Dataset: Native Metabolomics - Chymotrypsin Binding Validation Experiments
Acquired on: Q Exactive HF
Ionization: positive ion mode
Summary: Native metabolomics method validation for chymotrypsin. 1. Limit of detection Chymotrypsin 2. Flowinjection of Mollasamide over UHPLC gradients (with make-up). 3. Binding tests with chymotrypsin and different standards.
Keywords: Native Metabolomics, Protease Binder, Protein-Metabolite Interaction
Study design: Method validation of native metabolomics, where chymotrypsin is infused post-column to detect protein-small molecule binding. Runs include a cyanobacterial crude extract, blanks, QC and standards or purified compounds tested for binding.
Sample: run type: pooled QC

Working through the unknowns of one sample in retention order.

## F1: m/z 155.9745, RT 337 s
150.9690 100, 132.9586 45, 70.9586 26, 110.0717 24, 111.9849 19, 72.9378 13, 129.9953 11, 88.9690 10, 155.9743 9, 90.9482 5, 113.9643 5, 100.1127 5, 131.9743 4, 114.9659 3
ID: Likely inorganic or metal-containing ion.

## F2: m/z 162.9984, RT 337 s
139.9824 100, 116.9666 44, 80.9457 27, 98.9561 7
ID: Likely inorganic or metal-containing ion.

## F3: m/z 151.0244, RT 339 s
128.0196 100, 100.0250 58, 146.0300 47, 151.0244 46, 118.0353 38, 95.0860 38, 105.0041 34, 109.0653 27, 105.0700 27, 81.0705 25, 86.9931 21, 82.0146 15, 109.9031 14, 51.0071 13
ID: Unassigned.

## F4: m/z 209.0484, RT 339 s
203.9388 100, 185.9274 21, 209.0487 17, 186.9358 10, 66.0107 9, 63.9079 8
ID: Likely inorganic or metal-containing ion. A better scan would help confirm this.

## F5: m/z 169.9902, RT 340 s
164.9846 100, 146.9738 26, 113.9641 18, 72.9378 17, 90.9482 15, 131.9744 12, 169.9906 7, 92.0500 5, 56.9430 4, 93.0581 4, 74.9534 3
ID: Likely inorganic or metal-containing ion.

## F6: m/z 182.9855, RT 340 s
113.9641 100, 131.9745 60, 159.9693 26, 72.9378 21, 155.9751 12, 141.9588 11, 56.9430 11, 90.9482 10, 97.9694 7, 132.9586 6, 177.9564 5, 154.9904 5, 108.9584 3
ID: Likely inorganic or metal-containing ion.

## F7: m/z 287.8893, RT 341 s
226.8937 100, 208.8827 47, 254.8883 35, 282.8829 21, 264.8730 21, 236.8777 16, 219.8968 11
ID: Likely inorganic or metal-containing ion.

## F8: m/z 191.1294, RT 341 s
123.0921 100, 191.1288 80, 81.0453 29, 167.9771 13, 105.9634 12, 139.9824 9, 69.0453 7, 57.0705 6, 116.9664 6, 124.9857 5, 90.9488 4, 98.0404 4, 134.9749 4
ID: Best ion formula, uncertain: C10H15N4+. This spectrum alone may not be enough to confirm it.
Candidates for C10H14N4 [M+H]+, with the chance of each: 1-(4-imidazol-1-ylbutyl)imidazole, c1cn(CCCCn2ccnc2)cn1, p=0.47 | 2-[4-(1H-imidazol-2-yl)butyl]-1H-imidazole, c1c[nH]c(CCCCc2ncc[nH]2)n1, p=0.04 | other, p=0.49
Fragment ions: 191.1288 C10H15N4+ precursor | 123.0921 C7H11N2+ loss of C3H4N2 | 81.0453 C4H5N2+ | 69.0453 C3H5N2+ | 57.0705 C4H9+

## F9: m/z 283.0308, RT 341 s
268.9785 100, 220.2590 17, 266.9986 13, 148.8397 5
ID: Likely inorganic or metal-containing ion.

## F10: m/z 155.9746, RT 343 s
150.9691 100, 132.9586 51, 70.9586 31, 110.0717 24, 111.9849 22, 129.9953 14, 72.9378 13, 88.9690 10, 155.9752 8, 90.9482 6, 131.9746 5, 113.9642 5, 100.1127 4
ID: Likely inorganic or metal-containing ion.

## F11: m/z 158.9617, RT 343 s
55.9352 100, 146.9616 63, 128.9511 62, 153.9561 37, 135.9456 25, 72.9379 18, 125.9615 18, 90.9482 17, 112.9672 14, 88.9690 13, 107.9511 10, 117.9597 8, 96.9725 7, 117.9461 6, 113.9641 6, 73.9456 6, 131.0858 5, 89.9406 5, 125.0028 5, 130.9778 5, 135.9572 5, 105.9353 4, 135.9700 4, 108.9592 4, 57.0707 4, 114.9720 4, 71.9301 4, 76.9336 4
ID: Likely inorganic or metal-containing ion.

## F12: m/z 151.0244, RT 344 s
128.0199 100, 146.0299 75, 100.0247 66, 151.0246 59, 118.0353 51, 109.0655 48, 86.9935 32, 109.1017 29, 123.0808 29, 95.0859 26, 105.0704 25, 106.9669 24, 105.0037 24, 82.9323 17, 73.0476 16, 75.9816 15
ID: No confident match or formula.

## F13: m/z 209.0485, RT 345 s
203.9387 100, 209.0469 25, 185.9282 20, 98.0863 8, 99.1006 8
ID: Likely inorganic or metal-containing ion. A better scan would help confirm this.

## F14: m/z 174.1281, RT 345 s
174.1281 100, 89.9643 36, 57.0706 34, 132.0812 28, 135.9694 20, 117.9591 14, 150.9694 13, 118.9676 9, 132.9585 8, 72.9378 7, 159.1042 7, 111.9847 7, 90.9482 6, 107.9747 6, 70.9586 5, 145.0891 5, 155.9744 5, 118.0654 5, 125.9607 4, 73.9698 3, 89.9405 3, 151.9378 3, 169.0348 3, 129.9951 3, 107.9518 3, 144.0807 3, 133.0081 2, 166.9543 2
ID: The ion is C12H16N+.

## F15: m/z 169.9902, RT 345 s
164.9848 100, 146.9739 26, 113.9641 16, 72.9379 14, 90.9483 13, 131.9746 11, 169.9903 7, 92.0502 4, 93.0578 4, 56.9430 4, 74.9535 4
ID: Likely inorganic or metal-containing ion.

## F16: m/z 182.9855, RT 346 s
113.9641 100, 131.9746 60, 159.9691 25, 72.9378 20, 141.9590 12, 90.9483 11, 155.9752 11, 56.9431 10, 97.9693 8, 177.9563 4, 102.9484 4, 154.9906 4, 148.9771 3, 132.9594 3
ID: Likely inorganic or metal-containing ion.

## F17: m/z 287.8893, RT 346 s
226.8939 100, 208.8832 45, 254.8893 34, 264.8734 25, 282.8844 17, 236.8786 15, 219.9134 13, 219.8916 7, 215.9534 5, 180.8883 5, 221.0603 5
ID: Likely inorganic or metal-containing ion.

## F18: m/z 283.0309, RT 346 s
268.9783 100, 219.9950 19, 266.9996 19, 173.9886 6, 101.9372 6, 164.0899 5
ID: Likely inorganic or metal-containing ion. A better scan would help confirm this.

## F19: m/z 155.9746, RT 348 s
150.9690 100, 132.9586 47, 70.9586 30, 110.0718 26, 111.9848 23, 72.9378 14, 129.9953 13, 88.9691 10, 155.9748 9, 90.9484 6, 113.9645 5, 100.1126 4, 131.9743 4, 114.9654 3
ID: Likely inorganic or metal-containing ion.
